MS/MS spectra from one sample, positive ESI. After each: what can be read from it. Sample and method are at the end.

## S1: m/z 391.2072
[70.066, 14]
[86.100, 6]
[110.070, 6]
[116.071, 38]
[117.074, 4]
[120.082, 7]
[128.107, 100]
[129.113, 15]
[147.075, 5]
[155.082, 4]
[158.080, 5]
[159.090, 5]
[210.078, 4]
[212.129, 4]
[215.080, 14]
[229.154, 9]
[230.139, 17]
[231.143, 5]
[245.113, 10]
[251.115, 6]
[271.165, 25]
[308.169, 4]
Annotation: Ion C17H31N2O8+, likely [M+H]+ of C17H30N2O8; structure open. A better scan would help confirm this. Retention time: 2.3 min.
Peaks: 308.169 C13H26NO7+ (C4H5NO lost); 271.165 C13H23N2O4+; 245.113 C10H17N2O5+; 230.139 C11H20NO4+; 229.154 C11H21N2O3+; 215.080 C9H13NO5+•; 212.129 C11H18NO3+; 155.082 C7H11N2O2+; 128.107 C7H14NO+; 120.082 C8H10N+; 116.071 C5H10NO2+; 70.066 C4H8N+

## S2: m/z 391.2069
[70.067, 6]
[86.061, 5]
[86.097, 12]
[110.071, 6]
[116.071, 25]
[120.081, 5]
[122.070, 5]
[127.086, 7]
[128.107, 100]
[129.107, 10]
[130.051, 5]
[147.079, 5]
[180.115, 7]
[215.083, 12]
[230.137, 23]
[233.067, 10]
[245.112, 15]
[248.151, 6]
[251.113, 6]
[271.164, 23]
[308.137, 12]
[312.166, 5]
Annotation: Ion C17H31N2O8+, likely [M+H]+ of C17H30N2O8; structure open. A better scan would help confirm this. Retention time: 2.4 min.
Peaks: 312.166 C12H26NO8+ (C5H5N lost); 308.137 C15H20N2O5+•; 271.164 C13H23N2O4+; 251.113 C10H19O7+; 248.151 C11H22NO5+; 245.112 C10H17N2O5+; 230.137 C11H20NO4+; 128.107 C7H14NO+; 127.086 C6H11N2O+; 120.081 C8H10N+; 116.071 C5H10NO2+; 86.097 C5H12N+; 86.061 C4H8NO+

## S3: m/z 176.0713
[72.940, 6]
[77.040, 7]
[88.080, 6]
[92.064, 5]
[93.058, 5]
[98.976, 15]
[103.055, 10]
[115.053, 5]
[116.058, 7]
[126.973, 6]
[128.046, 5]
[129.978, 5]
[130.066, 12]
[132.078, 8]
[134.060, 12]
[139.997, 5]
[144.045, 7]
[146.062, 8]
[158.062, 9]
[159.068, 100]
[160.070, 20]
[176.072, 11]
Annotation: Ion C10H10NO2+, likely [M+H]+ of C10H9NO2; structure open. A better scan would help confirm this. Retention time: 2.4 min.
Peaks: 176.072 precursor; 159.068 C10H9NO+•; 134.060 C8H8NO+ (C2H2O lost); 130.066 C9H8N+ (CH2O2 lost); 115.053 C9H7+ (CH3NO2 lost); 103.055 C8H7+ (C2H3NO2 lost)
Ranked candidates for C10H9NO2 [M+H]+: 0.33 1-hydroxy-2-methylquinolin-4-one, Cc1cc(=O)c2ccccc2n1O; 0.67 none of these

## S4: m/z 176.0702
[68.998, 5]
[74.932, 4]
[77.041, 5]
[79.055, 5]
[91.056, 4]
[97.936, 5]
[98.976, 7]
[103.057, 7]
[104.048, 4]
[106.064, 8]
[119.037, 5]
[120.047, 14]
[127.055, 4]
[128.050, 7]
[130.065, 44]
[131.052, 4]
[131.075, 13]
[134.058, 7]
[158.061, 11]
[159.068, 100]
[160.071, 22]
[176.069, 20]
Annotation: Ion C10H10NO2+, likely [M+H]+ of C10H9NO2; structure open. A better scan would help confirm this. Retention time: 2.4 min.
Peaks: 176.069 precursor; 159.068 C10H9NO+•; 158.061 C10H8NO+ (H2O lost); 130.065 C9H8N+ (CH2O2 lost); 128.050 C9H6N+ (CH4O2 lost); 106.064 C7H8N+ (C3H2O2 lost)
Ranked candidates for C10H9NO2 [M+H]+: 0.12 Cc1cc(O)c2ccccc2[n+]1[O-] (in silico); 0.88 none of these

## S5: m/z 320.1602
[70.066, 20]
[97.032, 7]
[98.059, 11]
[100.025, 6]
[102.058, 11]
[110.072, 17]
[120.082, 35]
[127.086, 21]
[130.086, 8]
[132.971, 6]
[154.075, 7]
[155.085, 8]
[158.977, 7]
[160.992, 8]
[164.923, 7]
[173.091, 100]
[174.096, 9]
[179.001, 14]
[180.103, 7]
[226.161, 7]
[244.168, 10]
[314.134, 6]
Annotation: Ion formula probably C16H22N3O4+. A better scan would help confirm this. Retention time: 2.4 min.

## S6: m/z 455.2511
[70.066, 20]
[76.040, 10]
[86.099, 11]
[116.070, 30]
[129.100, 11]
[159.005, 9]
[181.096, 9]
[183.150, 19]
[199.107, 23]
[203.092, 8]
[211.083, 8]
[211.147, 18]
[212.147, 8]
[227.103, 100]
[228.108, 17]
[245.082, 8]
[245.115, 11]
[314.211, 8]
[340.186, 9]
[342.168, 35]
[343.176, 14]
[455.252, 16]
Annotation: Ion C21H35N4O7+, likely [M+H]+ of C21H34N4O7; structure open. A better scan would help confirm this. Retention time: 2.5 min.
Peaks: 455.252 precursor; 340.186 C16H26N3O5+; 314.211 C20H28NO2+; 245.115 C13H15N3O2+•; 227.103 C10H15N2O4+; 211.147 C16H19+; 211.083 C8H11N4O3+; 199.107 C9H15N2O3+; 183.150 C10H19N2O+; 181.096 C9H13N2O2+; 116.070 C5H10NO2+; 76.040 C2H6NO2+; 70.066 C4H8N+

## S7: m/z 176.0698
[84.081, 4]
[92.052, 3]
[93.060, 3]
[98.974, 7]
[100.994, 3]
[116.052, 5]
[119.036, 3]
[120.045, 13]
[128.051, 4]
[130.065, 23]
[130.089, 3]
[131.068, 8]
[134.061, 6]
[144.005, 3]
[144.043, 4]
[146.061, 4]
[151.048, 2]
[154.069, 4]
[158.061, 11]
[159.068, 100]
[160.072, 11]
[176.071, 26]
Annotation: Ion C10H10NO2+, likely [M+H]+ of C10H9NO2; structure open. A better scan would help confirm this. Retention time: 2.6 min.
Peaks: 176.071 precursor; 159.068 C10H9NO+•; 158.061 C10H8NO+ (H2O lost); 146.061 C9H8NO+ (CH2O lost); 130.065 C9H8N+ (CH2O2 lost); 120.045 C7H6NO+ (C3H4O lost)
Ranked candidates for C10H9NO2 [M+H]+: 0.08 6-Methoxyquinoline N-oxide, COc1ccc2c(ccc[n+]2[O-])c1; 0.06 Cc1cc(O)c2ccccc2[n+]1[O-] (in silico); 0.03 2-methoxy-1-oxidoquinolin-1-ium, COc1ccc2ccccc2[n+]1[O-]; 0.83 none of these

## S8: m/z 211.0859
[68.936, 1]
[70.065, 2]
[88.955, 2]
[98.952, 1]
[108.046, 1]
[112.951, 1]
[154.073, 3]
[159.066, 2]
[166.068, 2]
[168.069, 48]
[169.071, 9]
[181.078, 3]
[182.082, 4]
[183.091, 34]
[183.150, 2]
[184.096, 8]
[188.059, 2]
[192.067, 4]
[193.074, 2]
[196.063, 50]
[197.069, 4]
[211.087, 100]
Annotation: Ion C13H11N2O+, likely [M+H]+ of C13H10N2O; structure open. A better scan would help confirm this. Retention time: 2.6 min.
Peaks: 211.087 precursor; 196.063 C12H8N2O+•; 183.091 C12H11N2+ (CO lost); 168.069 C11H8N2+•
Ranked candidates: 0.32 Pyocyanin, C[n+]1c2ccccc2nc2c([O-])cccc21 as [M+H]+; 0.10 C[n+]1c2ccccc2nc2cc(O)ccc21 as [M]+; 0.58 none of these

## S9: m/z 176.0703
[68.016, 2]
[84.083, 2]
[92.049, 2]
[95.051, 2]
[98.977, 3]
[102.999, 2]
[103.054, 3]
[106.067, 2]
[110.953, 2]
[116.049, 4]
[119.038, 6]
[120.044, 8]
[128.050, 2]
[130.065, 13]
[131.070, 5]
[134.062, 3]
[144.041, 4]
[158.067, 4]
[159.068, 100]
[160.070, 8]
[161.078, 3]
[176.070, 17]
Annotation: Ion C10H10NO2+, likely [M+H]+ of C10H9NO2; structure open. A better scan would help confirm this. Retention time: 2.6 min.
Peaks: 176.070 precursor; 159.068 C10H9NO+•; 130.065 C9H8N+ (CH2O2 lost); 120.044 C7H6NO+ (C3H4O lost)
Ranked candidates for C10H9NO2 [M+H]+: 0.15 Cc1cc(O)c2ccccc2[n+]1[O-] (in silico); 0.85 none of these

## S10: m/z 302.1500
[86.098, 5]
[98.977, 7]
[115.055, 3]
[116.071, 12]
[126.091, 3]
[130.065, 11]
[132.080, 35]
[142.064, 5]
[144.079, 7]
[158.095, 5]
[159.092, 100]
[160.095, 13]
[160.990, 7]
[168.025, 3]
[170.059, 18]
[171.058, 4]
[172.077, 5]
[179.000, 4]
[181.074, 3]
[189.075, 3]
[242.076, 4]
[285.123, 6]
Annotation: Likely trp-pro, NC(Cc1c[nH]c2ccccc12)C(=O)N1CCCC1C(=O)O or a close isomer (C16H19N3O3, [M+H]+). Retention time: 2.6 min.
Peaks: 285.123 C16H17N2O3+ (NH3 lost); 172.077 C11H10NO+; 170.059 C11H8NO+; 159.092 C10H11N2+; 132.080 C9H10N+; 130.065 C9H8N+; 116.071 C5H10NO2+
Ranked candidates for C16H19N3O3 [M+H]+: 0.81 trp-pro, NC(Cc1c[nH]c2ccccc12)C(=O)N1CCCC1C(=O)O; 0.19 none of these

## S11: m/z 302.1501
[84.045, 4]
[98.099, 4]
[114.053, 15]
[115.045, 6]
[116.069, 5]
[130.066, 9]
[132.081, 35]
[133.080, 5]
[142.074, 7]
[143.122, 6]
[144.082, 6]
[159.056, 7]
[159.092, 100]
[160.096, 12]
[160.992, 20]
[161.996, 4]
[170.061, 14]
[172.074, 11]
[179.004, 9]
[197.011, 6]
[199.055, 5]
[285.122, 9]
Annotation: Tentatively trp-pro, NC(Cc1c[nH]c2ccccc12)C(=O)N1CCCC1C(=O)O or a related isomer (C16H19N3O3, [M+H]+). Likely class: Carboxylic acids and derivatives. A better scan would help confirm this. Retention time: 2.7 min.
Peaks: 285.122 C16H17N2O3+ (NH3 lost); 170.061 C11H8NO+; 159.092 C10H11N2+; 144.082 C10H10N+; 132.081 C9H10N+
Ranked candidates for C16H19N3O3 [M+H]+: 0.39 trp-pro, NC(Cc1c[nH]c2ccccc12)C(=O)N1CCCC1C(=O)O; 0.03 NC(Cc1cc2ccccc2[nH]1)C(=O)N1CCCC1C(=O)O; 0.58 none of these

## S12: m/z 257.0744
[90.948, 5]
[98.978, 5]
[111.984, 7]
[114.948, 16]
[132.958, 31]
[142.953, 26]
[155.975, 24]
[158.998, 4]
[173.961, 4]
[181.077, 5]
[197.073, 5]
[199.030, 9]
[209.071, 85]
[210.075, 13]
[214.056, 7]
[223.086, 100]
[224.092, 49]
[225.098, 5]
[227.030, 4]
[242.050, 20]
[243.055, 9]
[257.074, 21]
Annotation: Mass differences fit H2S to 223.086, CH4S to 209.071. No formula scored well. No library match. Retention time: 2.7 min.

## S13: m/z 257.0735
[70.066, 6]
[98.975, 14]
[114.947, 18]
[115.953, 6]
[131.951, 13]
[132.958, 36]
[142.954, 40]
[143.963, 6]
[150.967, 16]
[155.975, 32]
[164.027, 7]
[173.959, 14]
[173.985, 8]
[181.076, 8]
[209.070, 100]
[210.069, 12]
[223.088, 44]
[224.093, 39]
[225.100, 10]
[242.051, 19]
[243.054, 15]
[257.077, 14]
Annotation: Ion formula probably C14H13N2OS+. The call may need more than this one scan. Retention time: 2.8 min.

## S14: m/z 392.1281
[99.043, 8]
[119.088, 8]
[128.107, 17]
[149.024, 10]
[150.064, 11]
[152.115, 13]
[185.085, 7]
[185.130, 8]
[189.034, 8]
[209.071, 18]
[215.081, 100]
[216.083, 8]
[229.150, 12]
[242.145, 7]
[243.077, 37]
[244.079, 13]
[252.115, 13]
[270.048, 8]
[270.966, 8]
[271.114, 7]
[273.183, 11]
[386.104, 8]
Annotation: Ion formula probably C18H22N3O5S+. A better scan would help confirm this. Retention time: 2.8 min.
Peaks: 271.114 C17H19OS+; 252.115 C12H18N3OS+; 243.077 C13H11N2O3+; 215.081 C12H11N2O2+; 209.071 C13H9N2O+; 149.024 C8H5O3+; 128.107 C7H14NO+; 119.088 C6H15S+; 99.043 C5H7O2+

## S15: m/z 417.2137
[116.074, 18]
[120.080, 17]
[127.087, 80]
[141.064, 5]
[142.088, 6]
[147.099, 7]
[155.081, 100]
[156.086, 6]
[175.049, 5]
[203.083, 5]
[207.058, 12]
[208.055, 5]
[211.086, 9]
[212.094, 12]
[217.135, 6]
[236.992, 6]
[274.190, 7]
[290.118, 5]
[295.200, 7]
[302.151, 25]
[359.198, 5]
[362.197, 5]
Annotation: Ion formula probably C21H29N4O5+. Retention time: 2.8 min.
Peaks: 362.197 C20H28NO5+ (CHN3 lost); 359.198 C20H27N2O4+ (CH2N2O lost); 302.151 C16H20N3O3+; 290.118 C19H16NO2+; 212.094 C13H12N2O+•; 211.086 C13H11N2O+; 203.083 C11H11N2O2+; 175.049 C9H7N2O2+; 155.081 C7H11N2O2+; 127.087 C6H11N2O+; 120.080 C8H10N+
Ranked candidates for C21H28N4O5 [M+H]+: 0.21 NC(Cc1ccccc1)C(=O)N1CCCC1C(=O)NCC(=O)N1CCCC1C(=O)O; 0.06 NCC(=O)N1CCCC1C(=O)NC(Cc1ccccc1)C(=O)N1CCCC1C(=O)O (in silico); 0.73 none of these

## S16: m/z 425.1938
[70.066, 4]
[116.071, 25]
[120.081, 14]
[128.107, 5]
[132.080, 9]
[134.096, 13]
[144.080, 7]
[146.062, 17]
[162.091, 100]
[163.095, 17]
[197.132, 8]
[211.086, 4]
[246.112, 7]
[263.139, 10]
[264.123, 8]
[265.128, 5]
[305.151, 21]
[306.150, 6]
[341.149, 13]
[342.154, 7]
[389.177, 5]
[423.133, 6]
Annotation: Small ions: 144.080 C10H10N+, 134.096 C9H12N+, 132.080 C9H10N+, 120.081 C8H10N+, 116.071 C5H10NO2+. No formula scored well. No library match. Retention time: 2.9 min.

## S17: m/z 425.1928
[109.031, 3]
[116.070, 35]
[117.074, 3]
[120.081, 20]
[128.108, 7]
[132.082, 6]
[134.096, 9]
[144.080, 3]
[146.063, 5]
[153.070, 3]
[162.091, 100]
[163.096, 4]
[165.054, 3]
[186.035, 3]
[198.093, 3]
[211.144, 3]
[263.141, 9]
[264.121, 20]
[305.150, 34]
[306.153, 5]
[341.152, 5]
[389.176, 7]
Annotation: Ion formula probably C20H29N2O8+. A better scan would help confirm this. Retention time: 2.9 min.
Peaks: 305.150 C16H21N2O4+; 162.091 C10H12NO+; 134.096 C9H12N+; 120.081 C8H10N+; 116.070 C5H10NO2+

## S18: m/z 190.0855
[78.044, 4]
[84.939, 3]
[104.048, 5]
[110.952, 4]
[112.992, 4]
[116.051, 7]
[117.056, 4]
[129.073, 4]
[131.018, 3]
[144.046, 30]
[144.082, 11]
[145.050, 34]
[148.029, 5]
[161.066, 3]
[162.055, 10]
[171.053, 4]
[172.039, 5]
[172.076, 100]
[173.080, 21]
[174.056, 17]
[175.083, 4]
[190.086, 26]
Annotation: Ion C11H12NO2+, likely [M+H]+ of C11H11NO2; structure open. A better scan would help confirm this. Retention time: 3.1 min.
Peaks: 190.086 precursor; 174.056 C10H8NO2+ (CH4 lost); 172.076 C11H10NO+ (H2O lost); 162.055 C9H8NO2+ (C2H4 lost); 144.082 C10H10N+ (CH2O2 lost)

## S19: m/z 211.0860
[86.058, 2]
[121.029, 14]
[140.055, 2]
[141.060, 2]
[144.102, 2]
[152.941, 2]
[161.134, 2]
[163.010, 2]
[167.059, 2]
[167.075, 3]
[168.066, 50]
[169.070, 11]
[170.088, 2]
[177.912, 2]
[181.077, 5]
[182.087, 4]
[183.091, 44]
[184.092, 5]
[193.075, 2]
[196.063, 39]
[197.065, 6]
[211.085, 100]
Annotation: The ion is C13H11N2O+. A better scan would help confirm this. Retention time: 3.1 min.

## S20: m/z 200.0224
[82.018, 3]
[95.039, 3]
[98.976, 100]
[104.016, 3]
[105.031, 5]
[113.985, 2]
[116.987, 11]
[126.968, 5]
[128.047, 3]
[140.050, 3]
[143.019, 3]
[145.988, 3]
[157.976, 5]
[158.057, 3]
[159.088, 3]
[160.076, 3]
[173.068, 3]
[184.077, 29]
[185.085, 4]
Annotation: Probably not a sample metabolite as such: calcium adduct ion, CaC6H10NO4+. Retention time: 3.2 min.

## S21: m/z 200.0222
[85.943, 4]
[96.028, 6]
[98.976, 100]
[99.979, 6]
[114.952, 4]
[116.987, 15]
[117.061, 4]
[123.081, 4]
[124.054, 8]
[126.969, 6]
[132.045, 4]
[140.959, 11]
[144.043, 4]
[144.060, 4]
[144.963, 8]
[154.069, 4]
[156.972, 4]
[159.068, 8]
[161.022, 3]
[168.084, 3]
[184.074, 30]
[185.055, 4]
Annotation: Probably not a sample metabolite as such: calcium adduct ion, CaC6H10NO4+. Retention time: 3.3 min.

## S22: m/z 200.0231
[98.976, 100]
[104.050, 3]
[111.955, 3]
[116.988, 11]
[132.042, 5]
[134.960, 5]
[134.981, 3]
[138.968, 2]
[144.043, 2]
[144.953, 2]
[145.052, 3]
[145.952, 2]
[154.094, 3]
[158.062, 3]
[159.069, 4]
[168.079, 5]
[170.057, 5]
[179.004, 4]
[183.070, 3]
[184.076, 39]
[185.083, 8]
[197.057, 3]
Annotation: Probably not a sample metabolite as such: calcium adduct ion, CaC6H10NO4+. Retention time: 3.3 min.

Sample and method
Source: Pseudomonas aeruginosa
Instrument: impact
Medium: SCFM2 artificial sputum medium
Time: 72 h
Porcine gastric mucin % w/v: 0.5
Setting: static 24-well plate, 37 C
Strain: PAO1
Study: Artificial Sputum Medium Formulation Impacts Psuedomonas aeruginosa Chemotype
Keywords: artificial sputum medium, ASM, Biofilm
